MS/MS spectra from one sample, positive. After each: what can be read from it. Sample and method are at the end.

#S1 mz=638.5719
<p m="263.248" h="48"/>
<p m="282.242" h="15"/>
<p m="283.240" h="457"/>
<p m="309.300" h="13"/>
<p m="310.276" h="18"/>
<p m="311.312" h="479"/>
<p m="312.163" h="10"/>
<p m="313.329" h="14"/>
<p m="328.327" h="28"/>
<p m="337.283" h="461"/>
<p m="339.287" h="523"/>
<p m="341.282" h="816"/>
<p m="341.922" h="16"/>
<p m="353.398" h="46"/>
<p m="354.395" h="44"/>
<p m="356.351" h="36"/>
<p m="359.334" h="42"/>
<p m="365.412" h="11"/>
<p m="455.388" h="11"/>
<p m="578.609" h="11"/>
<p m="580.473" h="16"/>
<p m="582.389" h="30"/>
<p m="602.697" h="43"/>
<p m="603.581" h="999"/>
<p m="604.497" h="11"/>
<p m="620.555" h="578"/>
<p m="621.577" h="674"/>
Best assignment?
Tentative composition C39H76NO5+. This scan alone may not settle the call. Elutes at 23.5 min.

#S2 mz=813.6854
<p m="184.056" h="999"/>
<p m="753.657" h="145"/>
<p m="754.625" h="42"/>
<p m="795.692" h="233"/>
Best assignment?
Tentative composition C47H94N2O6P+. This scan alone may not settle the call. Much of the strong signal is not assigned to this ion. Elutes at 23.5 min.

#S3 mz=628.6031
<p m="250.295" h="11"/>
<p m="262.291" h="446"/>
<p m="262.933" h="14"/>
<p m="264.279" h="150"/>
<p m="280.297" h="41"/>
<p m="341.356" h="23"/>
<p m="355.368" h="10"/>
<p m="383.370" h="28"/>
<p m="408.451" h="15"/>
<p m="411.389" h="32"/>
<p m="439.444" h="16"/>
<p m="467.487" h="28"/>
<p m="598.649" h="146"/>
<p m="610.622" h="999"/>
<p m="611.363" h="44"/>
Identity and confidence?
The ion is C42H78NO2+. This scan alone may not settle the call. Much of the strong signal is not assigned to this ion. Elutes at 23.6 min.

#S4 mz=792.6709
<p m="184.074" h="81"/>
<p m="185.077" h="25"/>
<p m="186.078" h="20"/>
<p m="250.254" h="115"/> C17H32N+
<p m="252.269" h="41"/> C17H34N+
<p m="262.253" h="999"/> C18H32N+
<p m="264.269" h="353"/> C18H34N+
<p m="280.264" h="116"/> C18H34NO+
<p m="282.280" h="40"/>
<p m="368.389" h="26"/>
<p m="600.609" h="16"/>
<p m="612.609" h="22"/>
<p m="614.625" h="56"/> C42H80NO+
<p m="630.620" h="31"/>
<p m="667.621" h="31"/>
<p m="668.624" h="13"/>
Annotation?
Tentatively the lipid HexCer 42:2;O2 (C48H91NO8, [M+H-H2O]+). Elutes at 23.7 min.

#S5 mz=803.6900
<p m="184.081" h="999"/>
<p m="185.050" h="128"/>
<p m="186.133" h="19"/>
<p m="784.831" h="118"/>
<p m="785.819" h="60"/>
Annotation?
Tentative composition C46H94N2O6P+. What was isolated is the M+2 isotope of that ion. Elutes at 23.9 min.

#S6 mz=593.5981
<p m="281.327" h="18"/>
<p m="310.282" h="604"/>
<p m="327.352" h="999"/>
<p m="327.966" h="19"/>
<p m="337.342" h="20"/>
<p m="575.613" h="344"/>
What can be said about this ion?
Tentative composition C38H77N2O2+. This scan alone may not settle the call. Elutes at 23.9 min.

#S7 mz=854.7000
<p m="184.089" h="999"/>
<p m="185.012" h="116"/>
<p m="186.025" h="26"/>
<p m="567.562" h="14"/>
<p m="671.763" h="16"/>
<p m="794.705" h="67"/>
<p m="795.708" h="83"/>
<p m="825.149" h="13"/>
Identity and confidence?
Ion C50H97NO7P+, likely [M+H]+ of C50H96NO7P; structure open. This scan alone may not settle the call. Elutes at 24.0 min.

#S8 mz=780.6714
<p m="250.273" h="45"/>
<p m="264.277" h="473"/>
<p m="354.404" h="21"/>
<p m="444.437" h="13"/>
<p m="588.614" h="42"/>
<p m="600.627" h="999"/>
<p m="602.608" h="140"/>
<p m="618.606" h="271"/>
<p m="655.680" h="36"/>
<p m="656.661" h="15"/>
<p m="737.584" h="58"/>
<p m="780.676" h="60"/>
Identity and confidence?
The ion is C47H90NO7+. This scan alone may not settle the call. Elutes at 24.0 min.

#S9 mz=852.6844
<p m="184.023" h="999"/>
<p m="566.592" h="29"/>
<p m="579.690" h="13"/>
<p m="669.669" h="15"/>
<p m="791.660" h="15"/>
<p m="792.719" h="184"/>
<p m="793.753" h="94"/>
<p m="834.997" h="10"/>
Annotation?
Tentative composition C50H95NO7P+. Elutes at 24.0 min.

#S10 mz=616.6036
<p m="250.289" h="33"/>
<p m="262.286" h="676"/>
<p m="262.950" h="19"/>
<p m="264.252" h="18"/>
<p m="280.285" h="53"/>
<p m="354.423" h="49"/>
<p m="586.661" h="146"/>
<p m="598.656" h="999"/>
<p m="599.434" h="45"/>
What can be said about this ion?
The ion is C41H78NO2+. This scan alone may not settle the call. Much of the strong signal is not assigned to this ion. Elutes at 24.2 min.

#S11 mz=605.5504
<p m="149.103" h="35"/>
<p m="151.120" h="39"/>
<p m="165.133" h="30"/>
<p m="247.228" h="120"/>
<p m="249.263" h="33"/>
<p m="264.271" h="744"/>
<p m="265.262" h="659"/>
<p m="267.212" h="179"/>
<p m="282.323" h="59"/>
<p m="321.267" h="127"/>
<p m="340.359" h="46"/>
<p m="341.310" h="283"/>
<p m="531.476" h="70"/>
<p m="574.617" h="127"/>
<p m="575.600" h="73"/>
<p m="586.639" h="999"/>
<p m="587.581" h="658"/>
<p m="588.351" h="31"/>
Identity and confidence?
The ion is C39H73O4+. This scan alone may not settle the call. Elutes at 24.3 min.

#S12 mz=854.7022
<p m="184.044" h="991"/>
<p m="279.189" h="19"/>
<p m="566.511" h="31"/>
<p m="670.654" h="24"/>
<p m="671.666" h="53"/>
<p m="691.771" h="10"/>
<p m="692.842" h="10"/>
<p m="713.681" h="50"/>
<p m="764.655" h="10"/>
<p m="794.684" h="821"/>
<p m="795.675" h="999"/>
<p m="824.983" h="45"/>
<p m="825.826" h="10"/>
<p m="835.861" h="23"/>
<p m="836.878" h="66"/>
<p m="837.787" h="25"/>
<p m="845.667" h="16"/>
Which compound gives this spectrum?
Tentative composition C50H97NO7P+. This scan alone may not settle the call. Elutes at 24.4 min.

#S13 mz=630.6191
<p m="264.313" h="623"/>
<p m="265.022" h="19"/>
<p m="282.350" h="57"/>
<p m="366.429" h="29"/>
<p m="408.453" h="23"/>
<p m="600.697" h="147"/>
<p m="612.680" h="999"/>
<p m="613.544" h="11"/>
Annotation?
The ion is C42H80NO2+. This scan alone may not settle the call. Much of the strong signal is not assigned to this ion. Elutes at 24.4 min.

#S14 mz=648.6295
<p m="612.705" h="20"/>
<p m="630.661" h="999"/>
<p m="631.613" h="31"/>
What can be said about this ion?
Tentative composition C42H82NO3+. Much of the strong signal is not assigned to this ion. Elutes at 24.4 min.

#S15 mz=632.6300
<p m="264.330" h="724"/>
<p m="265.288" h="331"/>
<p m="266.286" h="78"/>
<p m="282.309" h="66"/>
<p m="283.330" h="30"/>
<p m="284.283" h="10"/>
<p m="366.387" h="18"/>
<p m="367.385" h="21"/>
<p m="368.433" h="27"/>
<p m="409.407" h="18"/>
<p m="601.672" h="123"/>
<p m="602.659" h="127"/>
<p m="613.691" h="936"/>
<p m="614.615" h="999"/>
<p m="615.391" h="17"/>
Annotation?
Reads as inorganic or metal-containing ion. This scan alone may not settle the call. Elutes at 24.4 min.

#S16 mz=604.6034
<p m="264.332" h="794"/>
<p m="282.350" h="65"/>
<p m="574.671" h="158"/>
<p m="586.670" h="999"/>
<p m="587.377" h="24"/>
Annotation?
Tentative composition C40H78NO2+. This scan alone may not settle the call. Much of the strong signal is not assigned to this ion. Elutes at 24.5 min.

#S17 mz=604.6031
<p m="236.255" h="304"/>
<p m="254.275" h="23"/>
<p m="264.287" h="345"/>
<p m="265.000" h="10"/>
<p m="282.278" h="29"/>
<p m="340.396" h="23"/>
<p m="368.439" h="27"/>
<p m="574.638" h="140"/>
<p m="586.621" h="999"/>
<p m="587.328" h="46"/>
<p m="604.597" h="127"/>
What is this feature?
Tentative composition C40H78NO2+. This scan alone may not settle the call. Much of the strong signal is not assigned to this ion. Elutes at 24.6 min.

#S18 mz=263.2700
<p m="104.992" h="208"/>
<p m="132.139" h="999"/> C7H18NO+
Annotation?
Tentative composition C14H35N2O2+. Elutes at 24.6 min.

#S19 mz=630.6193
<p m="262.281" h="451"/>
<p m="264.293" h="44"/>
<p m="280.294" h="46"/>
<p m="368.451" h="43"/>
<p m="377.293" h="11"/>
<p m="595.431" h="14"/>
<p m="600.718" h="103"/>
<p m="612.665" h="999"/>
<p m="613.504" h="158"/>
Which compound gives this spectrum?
The ion is C42H80NO2+. This scan alone may not settle the call. Much of the strong signal is not assigned to this ion. Elutes at 24.8 min.

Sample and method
Organism: Homo sapiens
MS platform: LTQ Velos ETD
Run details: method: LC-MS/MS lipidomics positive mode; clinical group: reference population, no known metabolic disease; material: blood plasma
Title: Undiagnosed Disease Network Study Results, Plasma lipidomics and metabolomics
